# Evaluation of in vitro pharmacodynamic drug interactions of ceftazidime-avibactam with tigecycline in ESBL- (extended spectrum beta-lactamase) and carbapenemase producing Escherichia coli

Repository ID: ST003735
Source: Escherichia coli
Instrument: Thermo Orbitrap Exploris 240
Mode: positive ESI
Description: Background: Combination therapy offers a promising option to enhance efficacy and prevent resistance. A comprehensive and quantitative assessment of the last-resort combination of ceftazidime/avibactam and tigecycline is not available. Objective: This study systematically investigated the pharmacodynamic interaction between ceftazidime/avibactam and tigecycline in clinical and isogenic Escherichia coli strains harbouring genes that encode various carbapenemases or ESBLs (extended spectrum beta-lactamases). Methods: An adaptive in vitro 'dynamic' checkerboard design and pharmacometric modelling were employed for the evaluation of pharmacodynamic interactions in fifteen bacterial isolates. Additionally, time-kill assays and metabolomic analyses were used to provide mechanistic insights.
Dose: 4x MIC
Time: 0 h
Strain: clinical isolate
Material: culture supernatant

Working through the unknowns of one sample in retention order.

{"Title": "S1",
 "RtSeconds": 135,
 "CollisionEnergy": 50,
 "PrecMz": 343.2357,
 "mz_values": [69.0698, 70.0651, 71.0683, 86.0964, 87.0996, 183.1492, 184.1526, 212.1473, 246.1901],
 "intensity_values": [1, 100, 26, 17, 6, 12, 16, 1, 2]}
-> Low-mass fragments fit 86.0964 C5H12N+, 70.0651 C4H8N+. Possible markers: 86.0964 (leucine or isoleucine immonium), 70.0651 (proline immonium). No confident formula. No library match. The spectrum may be mixed.

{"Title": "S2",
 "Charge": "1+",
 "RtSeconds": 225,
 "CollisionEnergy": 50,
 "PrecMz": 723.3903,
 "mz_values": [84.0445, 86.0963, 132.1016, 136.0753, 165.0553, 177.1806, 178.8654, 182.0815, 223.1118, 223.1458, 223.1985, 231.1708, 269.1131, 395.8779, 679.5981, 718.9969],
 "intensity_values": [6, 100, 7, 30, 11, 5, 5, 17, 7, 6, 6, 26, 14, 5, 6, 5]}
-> Low-mass fragments fit 136.0753 C8H10NO+, 132.1016 C6H14NO2+, 86.0963 C5H12N+, 84.0445 C4H6NO+. Possible markers: 136.0753 (tyrosine immonium), 86.0963 (leucine or isoleucine immonium). No confident formula. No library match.

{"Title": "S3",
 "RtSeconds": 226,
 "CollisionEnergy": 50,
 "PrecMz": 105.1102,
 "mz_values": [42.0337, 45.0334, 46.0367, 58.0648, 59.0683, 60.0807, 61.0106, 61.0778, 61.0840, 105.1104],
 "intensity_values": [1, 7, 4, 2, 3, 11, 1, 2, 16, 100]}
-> The ion is C5H14NO+. The selected precursor is its M+1 isotope peak.

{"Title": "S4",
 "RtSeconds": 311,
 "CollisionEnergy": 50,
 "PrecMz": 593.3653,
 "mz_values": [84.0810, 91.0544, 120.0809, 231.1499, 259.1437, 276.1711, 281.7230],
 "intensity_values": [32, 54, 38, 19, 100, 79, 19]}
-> Low-mass fragments fit 120.0809 C8H10N+, 91.0544 C7H7+, 84.0810 C5H10N+. Possible markers: 120.0809 (phenylalanine immonium), 91.0544 (benzyl or tropylium), 84.0810 (lysine or pipecolate immonium). No confident formula. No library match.

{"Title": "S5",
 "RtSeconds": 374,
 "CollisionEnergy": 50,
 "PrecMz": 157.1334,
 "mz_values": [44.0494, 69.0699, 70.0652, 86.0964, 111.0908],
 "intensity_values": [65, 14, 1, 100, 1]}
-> C8H17N2O+; most likely C8H16N2O as [M+H]+. No structure assigned.
Peak formulas, by exact mass: 44.0494 C2H6N+ | 69.0699 C5H9+ (loss of C3H8N2O) | 86.0964 C5H12N+ (loss of C3H5NO)
Possible structures for C8H16N2O [M+H]+ (probability): 2-amino-N-cyclopentylpropanamide, CC(N)C(=O)NC1CCCC1: 0.06 | 2-amino-1-piperidin-1-ylpropan-1-one, CC(N)C(=O)N1CCCCC1: 0.04 | something else: 0.90

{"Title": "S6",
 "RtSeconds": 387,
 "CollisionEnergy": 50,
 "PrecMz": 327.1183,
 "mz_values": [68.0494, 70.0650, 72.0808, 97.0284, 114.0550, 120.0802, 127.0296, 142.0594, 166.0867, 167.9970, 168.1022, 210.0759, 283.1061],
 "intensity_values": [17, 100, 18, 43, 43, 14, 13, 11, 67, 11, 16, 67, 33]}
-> Best ion formula, uncertain: C14H19N2O7+.
Peak formulas, by exact mass: 68.0494 C4H6N+ | 70.0650 C4H8N+ | 72.0808 C4H10N+ | 97.0284 C5H5O2+ | 114.0550 C5H8NO2+ | 120.0802 C8H10N+ | 166.0867 C9H12NO2+ | 168.1022 C9H14NO2+ | 210.0759 C10H12NO4+

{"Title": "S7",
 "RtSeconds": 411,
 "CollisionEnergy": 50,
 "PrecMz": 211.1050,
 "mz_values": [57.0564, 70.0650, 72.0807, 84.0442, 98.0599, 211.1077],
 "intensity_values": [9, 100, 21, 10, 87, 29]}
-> C10H15N2O3+; most likely C10H14N2O3 as [M+H]+. No structure assigned.
Peak formulas, by exact mass: 70.0650 C4H8N+ | 72.0807 C4H10N+ | 84.0442 C4H6NO+ | 98.0599 C5H8NO+ | 211.1077 C10H15N2O3+ (precursor)

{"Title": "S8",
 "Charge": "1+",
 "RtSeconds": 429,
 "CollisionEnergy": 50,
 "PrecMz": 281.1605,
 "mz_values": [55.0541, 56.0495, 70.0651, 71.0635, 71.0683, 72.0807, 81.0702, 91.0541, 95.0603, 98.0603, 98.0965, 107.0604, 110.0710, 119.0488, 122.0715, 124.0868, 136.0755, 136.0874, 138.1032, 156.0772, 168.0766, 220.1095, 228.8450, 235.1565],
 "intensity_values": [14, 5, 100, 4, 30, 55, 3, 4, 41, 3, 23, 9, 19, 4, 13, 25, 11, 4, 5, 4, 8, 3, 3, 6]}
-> Best ion formula, uncertain: C13H21N4O3+. Class: Carboxylic acids and derivatives.
Peak formulas, by exact mass: 55.0541 C4H7+ | 56.0495 C3H6N+ | 70.0651 C4H8N+ | 72.0807 C4H10N+ | 91.0541 C7H7+ | 95.0603 C5H7N2+ | 98.0965 C6H12N+ | 107.0604 C6H7N2+ | 110.0710 C5H8N3+ | 119.0488 C8H7O+ | 122.0715 C6H8N3+ | 124.0868 C6H10N3+ | 136.0755 C8H10NO+ | 136.0874 C7H10N3+ | 138.1032 C7H12N3+ | 168.0766 C7H10N3O2+

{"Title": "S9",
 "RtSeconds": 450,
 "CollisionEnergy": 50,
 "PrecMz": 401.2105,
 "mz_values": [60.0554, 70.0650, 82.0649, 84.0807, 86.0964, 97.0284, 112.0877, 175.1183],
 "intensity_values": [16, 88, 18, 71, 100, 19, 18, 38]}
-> Low-mass fragments fit 97.0284 C5H5O2+, 86.0964 C5H12N+, 84.0807 C5H10N+, 82.0649 C5H8N+, 70.0650 C4H8N+. Possible markers: 86.0964 (leucine or isoleucine immonium), 84.0807 (lysine or pipecolate immonium), 70.0650 (proline immonium). No confident formula. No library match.

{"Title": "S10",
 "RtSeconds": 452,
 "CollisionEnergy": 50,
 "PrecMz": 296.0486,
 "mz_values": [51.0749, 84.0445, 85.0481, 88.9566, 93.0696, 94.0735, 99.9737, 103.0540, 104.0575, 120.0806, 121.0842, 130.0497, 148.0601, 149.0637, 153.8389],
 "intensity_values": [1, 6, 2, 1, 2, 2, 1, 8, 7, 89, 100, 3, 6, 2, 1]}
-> Low-mass fragments fit 148.0601 C5H10NO4+, 103.0540 C8H7+, 84.0445 C4H6NO+. No confident formula. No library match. The spectrum may be mixed.

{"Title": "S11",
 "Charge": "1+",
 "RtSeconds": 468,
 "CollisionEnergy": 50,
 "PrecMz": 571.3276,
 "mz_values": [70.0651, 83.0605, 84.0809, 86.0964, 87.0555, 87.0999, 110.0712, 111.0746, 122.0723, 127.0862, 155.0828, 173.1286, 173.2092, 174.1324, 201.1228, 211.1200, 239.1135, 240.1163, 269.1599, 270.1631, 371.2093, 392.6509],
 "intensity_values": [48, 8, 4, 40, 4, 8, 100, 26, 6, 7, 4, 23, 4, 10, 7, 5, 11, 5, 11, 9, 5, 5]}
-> C25H44N7O8+; most likely C25H43N7O8 as [M+H]+. No structure assigned. Class: Carboxylic acids and derivatives. The selected precursor is its M+1 isotope peak.

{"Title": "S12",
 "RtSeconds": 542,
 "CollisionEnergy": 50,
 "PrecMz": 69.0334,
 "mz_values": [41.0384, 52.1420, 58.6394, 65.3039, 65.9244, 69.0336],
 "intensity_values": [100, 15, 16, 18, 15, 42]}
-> The ion is C4H5O+. This ion alone may not settle the call.
Peak formulas, by exact mass: 41.0384 C3H5+ (loss of CO) | 69.0336 C4H5O+ (precursor)

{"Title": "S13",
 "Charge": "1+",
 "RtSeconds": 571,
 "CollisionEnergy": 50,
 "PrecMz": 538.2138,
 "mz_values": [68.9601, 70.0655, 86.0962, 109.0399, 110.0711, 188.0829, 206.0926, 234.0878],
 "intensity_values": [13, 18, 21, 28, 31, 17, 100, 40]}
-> Low-mass fragments fit 110.0711 C5H8N3+, 109.0399 C5H5N2O+, 86.0962 C5H12N+, 70.0655 C4H8N+. Possible markers: 110.0711 (histidine immonium), 86.0962 (leucine or isoleucine immonium), 70.0655 (proline immonium). Ranked ion formulas (unconfirmed): C23H32N5O10+, score 0.22. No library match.

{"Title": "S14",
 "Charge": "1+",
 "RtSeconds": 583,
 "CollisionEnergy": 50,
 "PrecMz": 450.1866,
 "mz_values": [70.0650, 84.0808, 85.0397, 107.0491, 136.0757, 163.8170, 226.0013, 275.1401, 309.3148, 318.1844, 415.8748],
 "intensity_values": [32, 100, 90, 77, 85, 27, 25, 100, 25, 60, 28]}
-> Low-mass fragments fit 136.0757 C8H10NO+, 107.0491 C7H7O+, 85.0397 C3H5N2O+, 84.0808 C5H10N+, 70.0650 C4H8N+. Possible markers: 136.0757 (tyrosine immonium), 84.0808 (lysine or pipecolate immonium), 70.0650 (proline immonium). No confident formula. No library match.

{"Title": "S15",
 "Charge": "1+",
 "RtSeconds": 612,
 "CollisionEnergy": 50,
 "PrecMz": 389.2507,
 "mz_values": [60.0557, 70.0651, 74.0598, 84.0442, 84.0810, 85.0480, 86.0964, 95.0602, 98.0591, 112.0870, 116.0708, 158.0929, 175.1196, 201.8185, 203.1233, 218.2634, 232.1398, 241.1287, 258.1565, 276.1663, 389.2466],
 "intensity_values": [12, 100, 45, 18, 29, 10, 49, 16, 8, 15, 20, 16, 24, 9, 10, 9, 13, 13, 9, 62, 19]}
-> Low-mass fragments fit 116.0708 C5H10NO2+, 112.0870 C5H10N3+, 95.0602 C5H7N2+, 86.0964 C5H12N+, 84.0810 C5H10N+, 84.0442 C4H6NO+, 74.0598 C3H8NO+, 70.0651 C4H8N+. Possible markers: 86.0964 (leucine or isoleucine immonium), 84.0810 (lysine or pipecolate immonium), 84.0442 (glutamate or glutamine fragment). No confident formula. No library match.
